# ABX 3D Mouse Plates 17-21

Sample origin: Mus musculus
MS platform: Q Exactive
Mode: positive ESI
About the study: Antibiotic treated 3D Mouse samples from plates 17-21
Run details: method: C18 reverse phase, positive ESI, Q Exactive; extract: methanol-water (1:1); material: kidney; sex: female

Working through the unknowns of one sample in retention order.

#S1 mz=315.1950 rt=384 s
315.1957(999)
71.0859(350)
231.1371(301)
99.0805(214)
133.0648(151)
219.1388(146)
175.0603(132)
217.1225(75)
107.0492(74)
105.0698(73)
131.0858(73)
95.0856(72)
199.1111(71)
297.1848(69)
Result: Losses from the precursor: H2O to 297.1848. Small ions: 131.0858 C10H11+, 107.0492 C7H7O+, 105.0698 C8H9+, 99.0805 C6H11O+, 95.0856 C7H11+, 71.0859 C5H11+.

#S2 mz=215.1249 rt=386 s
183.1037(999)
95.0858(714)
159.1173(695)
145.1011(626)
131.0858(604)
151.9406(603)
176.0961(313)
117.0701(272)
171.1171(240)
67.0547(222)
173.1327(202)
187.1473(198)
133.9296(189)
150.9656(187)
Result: No annotation.

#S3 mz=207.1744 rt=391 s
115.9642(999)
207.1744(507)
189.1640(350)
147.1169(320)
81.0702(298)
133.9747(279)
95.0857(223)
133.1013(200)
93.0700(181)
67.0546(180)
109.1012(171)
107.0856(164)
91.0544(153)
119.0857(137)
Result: Likely formula C14H22O ([M+H]+, ion C14H23O+). Confidence 0.87.
Annotated peaks: 207.1744 C14H23O+ precursor; 189.1640 C14H21+ (loss of H2O); 147.1169 C11H15+ (loss of C3H8O); 133.1013 C10H13+ (loss of C4H10O); 119.0857 C9H11+ (loss of C5H12O); 109.1012 C8H13+ (loss of C6H10O); 107.0856 C8H11+; 95.0857 C7H11+; 93.0700 C7H9+; 91.0544 C7H7+; 81.0702 C6H9+; 67.0546 C5H7+

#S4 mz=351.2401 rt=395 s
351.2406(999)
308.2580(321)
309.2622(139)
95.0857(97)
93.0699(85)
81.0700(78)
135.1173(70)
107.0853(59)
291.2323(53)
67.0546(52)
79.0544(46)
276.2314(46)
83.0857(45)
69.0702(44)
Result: Small ions: 135.1173 C10H15+, 107.0853 C8H11+, 95.0857 C7H11+, 93.0699 C7H9+, 83.0857 C6H11+, 81.0700 C6H9+, 79.0544 C6H7+, 69.0702 C5H9+, 67.0546 C5H7+.

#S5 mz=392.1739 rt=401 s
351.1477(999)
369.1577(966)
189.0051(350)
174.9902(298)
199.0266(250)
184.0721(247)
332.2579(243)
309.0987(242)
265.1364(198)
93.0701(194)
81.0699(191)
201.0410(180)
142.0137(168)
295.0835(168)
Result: Small ions: 142.0137 C5H4NO4+, 93.0701 C7H9+, 81.0699 C6H9+.

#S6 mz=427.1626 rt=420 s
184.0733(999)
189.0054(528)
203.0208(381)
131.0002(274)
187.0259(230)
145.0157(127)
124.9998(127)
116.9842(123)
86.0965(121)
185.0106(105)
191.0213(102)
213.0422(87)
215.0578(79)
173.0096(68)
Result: Small ions: 86.0965 C5H12N+.

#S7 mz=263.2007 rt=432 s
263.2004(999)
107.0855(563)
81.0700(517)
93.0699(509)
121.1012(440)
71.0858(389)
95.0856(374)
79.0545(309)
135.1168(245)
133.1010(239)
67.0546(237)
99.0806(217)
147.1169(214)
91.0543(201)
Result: A weak lead: FA 17:3;O, C17H28O3, [M+H-H2O]+. Confidence 0.55.
Annotated peaks: 263.2004 C17H27O2+ precursor; 147.1169 C11H15+; 135.1168 C10H15+; 133.1010 C10H13+; 121.1012 C9H13+; 107.0855 C8H11+; 99.0806 C6H11O+; 95.0856 C7H11+; 93.0699 C7H9+; 91.0543 C7H7+; 81.0700 C6H9+; 79.0545 C6H7+; 71.0858 C5H11+; 67.0546 C5H7+

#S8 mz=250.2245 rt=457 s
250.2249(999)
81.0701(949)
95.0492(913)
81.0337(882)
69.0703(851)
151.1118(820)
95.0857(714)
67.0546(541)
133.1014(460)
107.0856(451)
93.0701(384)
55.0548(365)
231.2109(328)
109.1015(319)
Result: Best ion formula, uncertain: C17H29O+. The selected precursor is its M+1 isotope peak. Confidence 0.84.

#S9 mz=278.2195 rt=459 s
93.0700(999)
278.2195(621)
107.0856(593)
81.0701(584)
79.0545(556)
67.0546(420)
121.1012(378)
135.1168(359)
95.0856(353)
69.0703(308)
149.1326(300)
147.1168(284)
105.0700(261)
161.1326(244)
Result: A weak lead: FA 18:3;O, C18H30O3, [M+H-H2O]+. The selected precursor is its M+1 isotope peak. Confidence 0.67.

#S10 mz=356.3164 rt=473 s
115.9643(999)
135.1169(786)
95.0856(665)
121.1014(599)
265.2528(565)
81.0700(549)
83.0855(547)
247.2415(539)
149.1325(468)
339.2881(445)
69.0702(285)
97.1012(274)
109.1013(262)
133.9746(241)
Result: Likely formula C21H38O3 ([M+NH4]+, ion C21H42NO3+). Confidence 0.93.
Annotated peaks: 265.2528 C18H33O+ (loss of C3H9NO2); 247.2415 C18H31+; 149.1325 C11H17+; 135.1169 C10H15+; 121.1014 C9H13+; 109.1013 C8H13+; 97.1012 C7H13+; 95.0856 C7H11+; 83.0855 C6H11+; 81.0700 C6H9+; 69.0702 C5H9+
Ranked candidates for C21H38O3 [M+NH4]+: Glycidyl oleate, CCCCCCCCC=CCCCCCCCC(=O)OCC1CO1, p=0.49; something else, p=0.51

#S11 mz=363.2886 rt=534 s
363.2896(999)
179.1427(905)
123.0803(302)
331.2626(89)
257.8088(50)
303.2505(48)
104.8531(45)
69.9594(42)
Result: Tentative formulas, best first: C23H39O3+ 0.53. Under C23H39O3+: main product ions: 331.2626 C22H35O2+, 179.1427 C12H19O+, 123.0803 C8H11O+.

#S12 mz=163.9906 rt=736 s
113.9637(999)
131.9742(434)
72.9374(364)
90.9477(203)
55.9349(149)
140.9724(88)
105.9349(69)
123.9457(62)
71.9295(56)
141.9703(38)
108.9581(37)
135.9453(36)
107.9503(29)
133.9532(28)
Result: Reads as inorganic or metal-containing ion. Confidence 0.80.
